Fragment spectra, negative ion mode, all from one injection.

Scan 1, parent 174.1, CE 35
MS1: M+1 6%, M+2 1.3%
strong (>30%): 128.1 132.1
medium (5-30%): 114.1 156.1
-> Ion formula probably C7H12NO4-. RT 730 s.

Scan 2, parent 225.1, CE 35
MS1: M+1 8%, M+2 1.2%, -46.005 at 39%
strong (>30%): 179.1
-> Ion formula probably C7H13O8-. This ion alone may not settle the call. RT 719 s.

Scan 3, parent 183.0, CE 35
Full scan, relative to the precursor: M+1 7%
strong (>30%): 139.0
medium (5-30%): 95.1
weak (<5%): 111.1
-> Ion formula probably C7H3O6-. This scan alone may not settle the call. RT 723 s.

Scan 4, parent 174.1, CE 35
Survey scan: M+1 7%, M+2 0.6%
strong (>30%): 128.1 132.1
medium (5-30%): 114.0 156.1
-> Composition C7H12NO4-; not identified further. This scan alone may not settle the call. RT 728 s.

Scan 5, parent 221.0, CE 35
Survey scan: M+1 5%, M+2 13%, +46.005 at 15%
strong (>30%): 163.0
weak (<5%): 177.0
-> Composition C8H5Cl2O3-; not identified further. The selected precursor is its M+2 isotope peak. RT 726 s.

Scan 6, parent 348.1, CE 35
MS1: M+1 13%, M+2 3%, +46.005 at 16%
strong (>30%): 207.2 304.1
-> Ion formula probably C16H18N3O4S-. This scan alone may not settle the call. RT 738 s.

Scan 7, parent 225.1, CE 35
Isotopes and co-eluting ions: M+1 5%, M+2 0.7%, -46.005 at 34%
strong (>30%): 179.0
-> Ion formula probably C7H13O8-. This ion alone may not settle the call. RT 720 s.

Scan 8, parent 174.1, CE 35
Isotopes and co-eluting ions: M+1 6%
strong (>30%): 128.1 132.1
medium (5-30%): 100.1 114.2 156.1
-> Ion formula probably C7H12NO4-. This scan alone may not settle the call. RT 726 s.

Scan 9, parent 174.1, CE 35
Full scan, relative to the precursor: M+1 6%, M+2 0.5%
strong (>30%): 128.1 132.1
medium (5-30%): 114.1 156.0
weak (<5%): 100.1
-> Ion formula probably C7H12NO4-. This scan alone may not settle the call. RT 730 s.

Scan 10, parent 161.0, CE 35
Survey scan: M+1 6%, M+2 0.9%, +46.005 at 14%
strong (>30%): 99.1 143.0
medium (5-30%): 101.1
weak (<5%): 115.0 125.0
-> Ion formula probably C6H9O5-. This scan alone may not settle the call. RT 734 s.

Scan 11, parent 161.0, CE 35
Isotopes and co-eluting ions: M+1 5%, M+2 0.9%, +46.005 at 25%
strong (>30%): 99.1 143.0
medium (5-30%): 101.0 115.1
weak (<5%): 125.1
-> Ion formula probably C6H9O5-. This scan alone may not settle the call. RT 733 s.

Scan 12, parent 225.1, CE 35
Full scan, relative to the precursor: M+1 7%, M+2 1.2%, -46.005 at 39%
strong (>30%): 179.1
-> Ion formula probably C7H13O8-. This ion alone may not settle the call. RT 727 s.

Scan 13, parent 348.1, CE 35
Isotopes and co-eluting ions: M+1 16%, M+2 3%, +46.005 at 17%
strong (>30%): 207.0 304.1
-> Tentatively Ampicillin, CC1(C)SC2C(NC(=O)C(N)c3ccccc3)C(=O)N2C1C(=O)O or a related isomer (C16H19N3O4S, [M-H]-). This scan alone may not settle the call. (p = 0.68). RT 735 s.
Ranked candidates for C16H19N3O4S [M-H]-: Ampicillin, CC1(C)SC2C(NC(=O)C(N)c3ccccc3)C(=O)N2C1C(=O)O, p=0.68; Penicillin T, CC1(C)SC2C(NC(=O)Cc3ccc(N)cc3)C(=O)N2C1C(=O)O, p=0.03; other, p=0.29

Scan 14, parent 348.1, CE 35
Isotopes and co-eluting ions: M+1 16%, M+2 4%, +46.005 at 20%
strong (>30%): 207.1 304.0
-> Tentatively Ampicillin, CC1(C)SC2C(NC(=O)C(N)c3ccccc3)C(=O)N2C1C(=O)O or a related isomer (C16H19N3O4S, [M-H]-). This scan alone may not settle the call. (p = 0.68). RT 729 s.
Ranked candidates for C16H19N3O4S [M-H]-: Ampicillin, CC1(C)SC2C(NC(=O)C(N)c3ccccc3)C(=O)N2C1C(=O)O, p=0.68; Penicillin T, CC1(C)SC2C(NC(=O)Cc3ccc(N)cc3)C(=O)N2C1C(=O)O, p=0.03; other, p=0.29

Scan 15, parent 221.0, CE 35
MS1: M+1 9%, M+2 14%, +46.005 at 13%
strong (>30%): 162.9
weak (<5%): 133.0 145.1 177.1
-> Ion formula probably C8H5Cl2O3-. The selected precursor is its M+2 isotope peak. RT 722 s.

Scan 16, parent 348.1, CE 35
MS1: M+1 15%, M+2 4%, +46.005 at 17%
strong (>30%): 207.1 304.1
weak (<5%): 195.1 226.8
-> Ion formula probably C16H18N3O4S-. This scan alone may not settle the call. RT 737 s.

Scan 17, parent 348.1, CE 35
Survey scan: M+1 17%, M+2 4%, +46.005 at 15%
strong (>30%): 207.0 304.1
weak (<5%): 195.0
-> Tentatively Ampicillin, CC1(C)SC2C(NC(=O)C(N)c3ccccc3)C(=O)N2C1C(=O)O or a related isomer (C16H19N3O4S, [M-H]-). This scan alone may not settle the call. (p = 0.68). RT 740 s.
Ranked candidates for C16H19N3O4S [M-H]-: Ampicillin, CC1(C)SC2C(NC(=O)C(N)c3ccccc3)C(=O)N2C1C(=O)O, p=0.68; Penicillin T, CC1(C)SC2C(NC(=O)Cc3ccc(N)cc3)C(=O)N2C1C(=O)O, p=0.03; other, p=0.29

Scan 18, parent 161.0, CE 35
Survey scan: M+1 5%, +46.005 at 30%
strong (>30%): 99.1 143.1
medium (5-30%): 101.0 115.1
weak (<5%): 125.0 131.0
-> Ion formula probably C6H9O5-. This scan alone may not settle the call. RT 731 s.

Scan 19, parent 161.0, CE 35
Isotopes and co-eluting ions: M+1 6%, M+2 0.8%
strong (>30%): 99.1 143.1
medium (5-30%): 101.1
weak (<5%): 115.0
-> Ion formula probably C6H9O5-. RT 736 s.

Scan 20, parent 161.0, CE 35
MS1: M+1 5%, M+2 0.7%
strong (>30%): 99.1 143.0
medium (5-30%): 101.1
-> Ion formula probably C6H9O5-. This scan alone may not settle the call. RT 739 s.

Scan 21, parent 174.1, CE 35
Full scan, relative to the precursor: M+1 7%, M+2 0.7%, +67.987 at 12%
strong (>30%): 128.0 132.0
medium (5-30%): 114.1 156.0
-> Ion formula probably C7H12NO4-. RT 734 s.

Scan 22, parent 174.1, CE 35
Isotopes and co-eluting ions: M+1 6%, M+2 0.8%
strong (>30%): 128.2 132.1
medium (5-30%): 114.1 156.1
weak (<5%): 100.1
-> Ion formula probably C7H12NO4-. This scan alone may not settle the call. RT 724 s.

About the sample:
Listed for the study as a whole: Jatropha curcas, blank sample
Mass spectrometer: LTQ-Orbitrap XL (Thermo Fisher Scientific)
This injection: organism: Jatropha curcas; tissue: fruit; isolate: KDRI2022_SE15_JC0001; dev stage: stage 1 (female flower-buds)
Study: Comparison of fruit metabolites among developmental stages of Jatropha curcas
